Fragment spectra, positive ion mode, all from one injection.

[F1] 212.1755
138.091 <13>
140.062 <6>
152.070 <12>
152.106 <22> <C9H14NO+>
152.143 <77> <C10H18N+>
161.915 <5>
166.122 <15>
168.056 <33>
170.153 <487> <C10H20NO+>
176.996 <5>
180.065 <10>
180.101 <69>
184.075 <12>
184.097 <16>
184.119 <15>
187.054 <19>
188.061 <5>
192.057 <129>
194.063 <6>
194.117 <16>
197.058 <7>
197.095 <18>
200.061 <31>
209.038 <31>
212.175 <1000> <precursor>
Interpretation: Tentative composition C11H22N3O+. tR 4.7 min.

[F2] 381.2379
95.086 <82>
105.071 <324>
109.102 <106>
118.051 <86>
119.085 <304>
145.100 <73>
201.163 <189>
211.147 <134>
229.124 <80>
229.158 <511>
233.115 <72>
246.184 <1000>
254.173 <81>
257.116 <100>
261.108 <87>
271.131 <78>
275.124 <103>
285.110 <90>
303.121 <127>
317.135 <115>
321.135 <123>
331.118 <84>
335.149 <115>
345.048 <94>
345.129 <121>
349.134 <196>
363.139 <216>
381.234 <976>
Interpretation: Low-mass fragments fit 145.100 C11H13+, 119.085 C9H11+. tR 4.7 min.

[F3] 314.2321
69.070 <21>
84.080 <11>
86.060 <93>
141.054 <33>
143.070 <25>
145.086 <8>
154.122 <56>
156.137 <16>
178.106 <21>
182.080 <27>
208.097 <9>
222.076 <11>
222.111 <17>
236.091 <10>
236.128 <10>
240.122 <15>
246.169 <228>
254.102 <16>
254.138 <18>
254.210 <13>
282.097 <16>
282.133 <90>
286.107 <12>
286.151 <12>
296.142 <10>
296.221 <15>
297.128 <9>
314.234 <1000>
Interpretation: Neutral losses: C5H8 to 246.169. Low-mass fragments fit 156.137 C9H18NO+, 154.122 C9H16NO+, 143.070 C7H11O3+, 141.054 C7H9O3+, 86.060 C4H8NO+, 69.070 C5H9+. tR 4.4 min.

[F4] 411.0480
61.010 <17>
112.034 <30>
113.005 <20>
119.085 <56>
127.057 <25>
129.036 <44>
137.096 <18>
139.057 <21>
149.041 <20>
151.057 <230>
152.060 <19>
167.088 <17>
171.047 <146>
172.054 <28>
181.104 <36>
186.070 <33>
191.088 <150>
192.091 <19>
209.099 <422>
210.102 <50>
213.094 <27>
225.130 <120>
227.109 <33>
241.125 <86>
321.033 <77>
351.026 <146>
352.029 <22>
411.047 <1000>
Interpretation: Neutral losses: C2H4O2 to 351.026. Candidate ion formulas, none certain: C16H20BrN4O2S+, score 0.67. Top candidate: [M+H]+ of C16H19BrN4O2S. Assuming C16H20BrN4O2S+: main product ions: 351.026 C14H16BrN4S+, 321.033 C13H14BrN4O+, 227.109 C12H19O2S+, 213.094 C11H17O2S+, 209.099 C12H17OS+, 191.088 C12H15S+, 181.104 C11H17S+, 171.047 C8H11O2S+, 167.088 C10H15S+, 151.057 C9H11S+, 149.041 C9H9S+, 139.057 C8H11S+, 137.096 C9H13O+, 129.036 C6H9OS+, 127.057 C7H11S+, 119.085 C9H11+, 113.005 C5H5OS+. tR 4.6 min.

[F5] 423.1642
151.074 <35> <C9H11O2+>
243.100 <36> <C15H15O3+>
257.115 <52> <C16H17O3+>
285.111 <51> <C17H17O4+>
285.147 <35> <C18H21O3+>
299.126 <50> <C18H19O4+>
303.119 <48>
313.105 <36> <C18H17O5+>
313.141 <35> <C19H21O4+>
317.137 <50> <C18H21O5+>
327.121 <42> <C19H19O5+>
327.157 <36> <C20H23O4+>
331.115 <43>
331.153 <38> <C19H23O5+>
341.136 <37> <C20H21O5+>
345.132 <70> <C19H21O6+>
349.129 <39>
359.153 <52>
361.159 <61>
363.147 <79>
373.131 <44>
377.160 <64>
379.129 <51>
379.169 <40>
391.144 <96>
405.151 <102>
405.195 <46>
423.161 <1000> <precursor>
Interpretation: Ion C21H27O9+, likely [M+H]+ of C21H26O9; structure open. This scan alone may not settle the call. tR 4.9 min.

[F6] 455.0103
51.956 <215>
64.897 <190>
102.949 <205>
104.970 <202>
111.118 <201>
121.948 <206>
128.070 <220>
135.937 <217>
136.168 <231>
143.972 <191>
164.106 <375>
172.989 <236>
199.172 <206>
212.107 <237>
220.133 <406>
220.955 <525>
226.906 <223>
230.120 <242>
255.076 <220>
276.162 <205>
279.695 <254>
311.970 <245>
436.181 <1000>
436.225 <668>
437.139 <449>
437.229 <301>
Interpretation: Low-mass fragments fit 164.106 C10H14NO+, 128.070 C6H10NO2+. tR 4.6 min.

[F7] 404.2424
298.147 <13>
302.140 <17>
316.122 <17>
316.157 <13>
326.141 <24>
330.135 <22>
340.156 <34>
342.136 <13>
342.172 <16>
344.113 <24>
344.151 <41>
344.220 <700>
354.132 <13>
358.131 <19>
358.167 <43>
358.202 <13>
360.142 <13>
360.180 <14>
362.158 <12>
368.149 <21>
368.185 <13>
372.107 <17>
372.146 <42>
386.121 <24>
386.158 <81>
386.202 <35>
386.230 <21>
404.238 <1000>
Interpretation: Neutral losses: C2H4O2 to 344.220. Candidate ion formulas, none certain: C23H34NO5+, score 0.13. tR 4.9 min.

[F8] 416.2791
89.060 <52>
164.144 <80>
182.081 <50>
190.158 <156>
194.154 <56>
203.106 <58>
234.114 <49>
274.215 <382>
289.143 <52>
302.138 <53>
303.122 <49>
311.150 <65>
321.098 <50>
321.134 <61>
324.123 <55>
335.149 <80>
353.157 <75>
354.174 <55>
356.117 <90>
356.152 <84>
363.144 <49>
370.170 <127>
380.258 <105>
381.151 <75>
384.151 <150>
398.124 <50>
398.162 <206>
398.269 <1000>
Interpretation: Neutral losses: 2 H2O to 380.258. Low-mass fragments fit 89.060 C4H9O2+. tR 4.7 min.

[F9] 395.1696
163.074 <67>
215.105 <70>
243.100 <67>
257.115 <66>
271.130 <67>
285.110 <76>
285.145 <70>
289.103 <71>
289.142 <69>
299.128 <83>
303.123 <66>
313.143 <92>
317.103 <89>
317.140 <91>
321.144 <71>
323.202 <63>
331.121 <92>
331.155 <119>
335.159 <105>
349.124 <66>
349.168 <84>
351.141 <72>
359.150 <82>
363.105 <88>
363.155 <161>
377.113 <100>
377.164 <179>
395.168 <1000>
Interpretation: Tentative composition C20H27O8+. tR 4.7 min.

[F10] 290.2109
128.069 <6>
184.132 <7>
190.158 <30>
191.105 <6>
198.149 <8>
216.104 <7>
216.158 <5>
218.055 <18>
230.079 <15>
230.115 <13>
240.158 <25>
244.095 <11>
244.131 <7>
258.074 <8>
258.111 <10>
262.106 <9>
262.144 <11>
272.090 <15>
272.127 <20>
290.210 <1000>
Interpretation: The ion is C18H28NO2+. This scan alone may not settle the call. tR 4.4 min.

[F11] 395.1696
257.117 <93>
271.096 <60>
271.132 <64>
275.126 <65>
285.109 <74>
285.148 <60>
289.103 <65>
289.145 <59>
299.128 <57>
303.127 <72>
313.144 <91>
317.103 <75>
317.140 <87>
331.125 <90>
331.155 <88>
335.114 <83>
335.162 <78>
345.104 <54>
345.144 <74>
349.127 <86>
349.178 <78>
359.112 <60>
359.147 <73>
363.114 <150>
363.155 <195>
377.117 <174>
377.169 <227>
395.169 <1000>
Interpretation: Ion C20H27O8+, likely [M+H]+ of C20H26O8; structure open. tR 4.3 min.

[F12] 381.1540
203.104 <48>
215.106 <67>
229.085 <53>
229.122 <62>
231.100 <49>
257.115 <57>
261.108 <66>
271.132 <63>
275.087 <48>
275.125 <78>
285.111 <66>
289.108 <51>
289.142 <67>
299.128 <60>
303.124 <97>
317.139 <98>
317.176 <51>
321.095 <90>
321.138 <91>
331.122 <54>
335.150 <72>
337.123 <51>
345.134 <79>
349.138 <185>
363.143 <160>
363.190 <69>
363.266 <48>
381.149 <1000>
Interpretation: Neutral losses: H2O to 363.143. tR 4.8 min.

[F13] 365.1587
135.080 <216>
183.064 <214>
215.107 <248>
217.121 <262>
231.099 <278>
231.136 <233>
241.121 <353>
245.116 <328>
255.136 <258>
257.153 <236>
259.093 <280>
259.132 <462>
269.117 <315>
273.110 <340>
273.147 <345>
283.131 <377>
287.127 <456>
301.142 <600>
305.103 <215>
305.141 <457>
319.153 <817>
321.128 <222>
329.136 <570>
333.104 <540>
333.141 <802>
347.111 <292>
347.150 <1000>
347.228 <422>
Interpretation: Neutral losses: 2 H2O to 329.136, CH2O2 to 319.153, CH2O2 + H2O to 301.142. Low-mass fragments fit 135.080 C9H11O+. tR 4.8 min.

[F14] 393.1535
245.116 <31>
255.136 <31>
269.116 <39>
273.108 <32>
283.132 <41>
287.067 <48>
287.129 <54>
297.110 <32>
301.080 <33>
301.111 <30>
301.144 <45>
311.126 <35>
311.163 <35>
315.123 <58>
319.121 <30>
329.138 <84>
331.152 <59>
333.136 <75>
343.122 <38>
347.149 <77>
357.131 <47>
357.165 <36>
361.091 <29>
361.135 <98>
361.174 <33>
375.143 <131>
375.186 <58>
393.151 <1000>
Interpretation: Ion C20H25O8+, likely [M+H]+ of C20H24O8; structure open. tR 4.8 min.

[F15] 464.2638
85.010 <16>
100.074 <15>
119.085 <16>
134.095 <16>
135.079 <22>
142.085 <27> <C7H12NO2+>
148.074 <16>
180.101 <28> <C10H14NO2+>
231.083 <19>
234.148 <664> <C14H20NO2+>
254.163 <44>
262.215 <24>
264.159 <55> <C15H22NO3+>
284.163 <25>
292.152 <47> <C16H22NO4+>
302.172 <21>
336.252 <19>
344.187 <22>
358.184 <452> <C17H28NO7+>
372.146 <13>
386.162 <16>
404.134 <14>
404.176 <18>
420.166 <19>
432.165 <37>
446.184 <35>
446.254 <32>
464.264 <1000> <precursor>
Interpretation: Tentative composition C25H38NO7+. tR 4.7 min.

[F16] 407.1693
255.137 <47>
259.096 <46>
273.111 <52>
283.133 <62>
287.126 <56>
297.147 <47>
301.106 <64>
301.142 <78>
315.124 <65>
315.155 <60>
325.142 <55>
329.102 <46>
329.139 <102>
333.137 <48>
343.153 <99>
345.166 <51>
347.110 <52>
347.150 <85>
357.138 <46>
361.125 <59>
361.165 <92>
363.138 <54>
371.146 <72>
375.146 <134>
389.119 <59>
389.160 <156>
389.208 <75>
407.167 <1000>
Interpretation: Ion C21H27O8+, likely [M+H]+ of C21H26O8; structure open. tR 5.0 min.

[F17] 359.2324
107.085 <64> <C8H11+>
122.096 <67> <C8H12N+>
133.101 <104> <C10H13+>
135.080 <118> <C9H11O+>
149.096 <153> <C10H13O+>
161.096 <145> <C11H13O+>
164.106 <127> <C10H14NO+>
172.075 <55> <C11H10NO+>
176.106 <71> <C11H14NO+>
178.122 <88> <C11H16NO+>
188.106 <43> <C12H14NO+>
196.133 <141> <C11H18NO2+>
204.101 <83> <C12H14NO2+>
205.133 <796> <C12H17N2O+>
232.096 <46> <C13H14NO3+>
233.129 <51>
251.138 <79> <C13H19N2O3+>
264.122 <139>
285.148 <41> <C18H21O3+>
299.100 <56>
299.130 <52>
313.143 <73>
327.130 <59>
341.142 <84>
341.177 <48>
341.217 <54>
342.206 <42>
359.233 <1000> <precursor>
Interpretation: Ion C21H31N2O3+, likely [M+H]+ of C21H30N2O3; structure open. This scan alone may not settle the call. tR 4.7 min.

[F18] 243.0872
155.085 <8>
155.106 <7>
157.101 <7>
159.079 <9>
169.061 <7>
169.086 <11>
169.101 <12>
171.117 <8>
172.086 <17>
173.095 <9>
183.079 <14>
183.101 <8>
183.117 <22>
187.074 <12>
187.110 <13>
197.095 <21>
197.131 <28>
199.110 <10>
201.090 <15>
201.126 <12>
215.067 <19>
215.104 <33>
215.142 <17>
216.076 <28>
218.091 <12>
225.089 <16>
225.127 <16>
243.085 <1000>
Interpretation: The ion is C12H11N4O2+. This scan alone may not settle the call. tR 4.6 min.

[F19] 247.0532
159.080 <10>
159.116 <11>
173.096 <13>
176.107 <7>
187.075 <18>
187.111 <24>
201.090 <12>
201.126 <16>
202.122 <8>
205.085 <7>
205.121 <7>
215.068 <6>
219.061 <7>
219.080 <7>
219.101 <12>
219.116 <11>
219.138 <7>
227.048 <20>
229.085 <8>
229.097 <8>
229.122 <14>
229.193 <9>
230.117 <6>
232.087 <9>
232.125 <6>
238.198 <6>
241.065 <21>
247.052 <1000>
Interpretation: No confident match or formula. tR 4.6 min.

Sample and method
Source given for the study: environmental samples
Mass spectrometer: LTQ Orbitrap Elite
Sample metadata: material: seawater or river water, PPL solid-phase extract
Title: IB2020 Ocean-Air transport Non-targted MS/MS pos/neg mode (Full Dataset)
